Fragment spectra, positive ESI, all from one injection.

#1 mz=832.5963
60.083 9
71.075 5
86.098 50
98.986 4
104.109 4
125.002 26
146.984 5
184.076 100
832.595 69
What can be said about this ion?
Ion formula probably C47H88KNO6P+. This ion alone may not settle the call. (p = 0.54). RT = 729 s.
Peak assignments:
184.076: C12H10NO+
832.595: C47H88KNO6P+ (precursor)

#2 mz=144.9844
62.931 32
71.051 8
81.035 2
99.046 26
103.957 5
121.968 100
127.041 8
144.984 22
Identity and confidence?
Likely inorganic or metal-containing ion. A better scan would help confirm this. (p = 0.78). RT = 773 s

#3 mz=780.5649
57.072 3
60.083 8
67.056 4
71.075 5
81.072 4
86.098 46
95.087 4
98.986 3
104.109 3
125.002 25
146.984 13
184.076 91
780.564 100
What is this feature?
Ion formula probably C43H84KNO6P+. This ion alone may not settle the call. (p = 0.70). RT = 817 s.
Peak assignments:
184.076: C12H10NO+
780.564: C43H84KNO6P+ (precursor)

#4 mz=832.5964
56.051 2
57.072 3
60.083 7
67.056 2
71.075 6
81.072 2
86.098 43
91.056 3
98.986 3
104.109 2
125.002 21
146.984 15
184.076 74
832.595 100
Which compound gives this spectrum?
Ion formula probably C47H88KNO6P+. This ion alone may not settle the call. (p = 0.80). RT = 876 s.
Peak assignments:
184.076: C12H10NO+
832.595: C47H88KNO6P+ (precursor)

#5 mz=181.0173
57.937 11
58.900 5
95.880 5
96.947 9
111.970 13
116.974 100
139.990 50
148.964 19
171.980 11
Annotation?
Likely inorganic or metal-containing ion. (p = 0.80). RT = 910 s

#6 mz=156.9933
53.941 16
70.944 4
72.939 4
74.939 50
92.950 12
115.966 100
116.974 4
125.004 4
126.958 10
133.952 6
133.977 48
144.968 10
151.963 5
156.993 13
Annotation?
Likely inorganic or metal-containing ion. (p = 0.80). RT = 944 s

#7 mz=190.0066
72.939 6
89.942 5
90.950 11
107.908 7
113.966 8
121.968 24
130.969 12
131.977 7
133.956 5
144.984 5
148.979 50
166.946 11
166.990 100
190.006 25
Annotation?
Likely inorganic or metal-containing ion. (p = 0.80). RT = 954 s

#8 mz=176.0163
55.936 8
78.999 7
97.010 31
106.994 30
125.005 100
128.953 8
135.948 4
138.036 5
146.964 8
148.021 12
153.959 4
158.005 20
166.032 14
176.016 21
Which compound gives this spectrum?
Mass differences fit H2O to 158.005, CO to 148.021. RT = 959 s

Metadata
Organism or sample type: Homo sapiens
Study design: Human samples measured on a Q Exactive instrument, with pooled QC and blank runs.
Method: Q Exactive
Dataset: data grenoble-08-06-2020-blabla
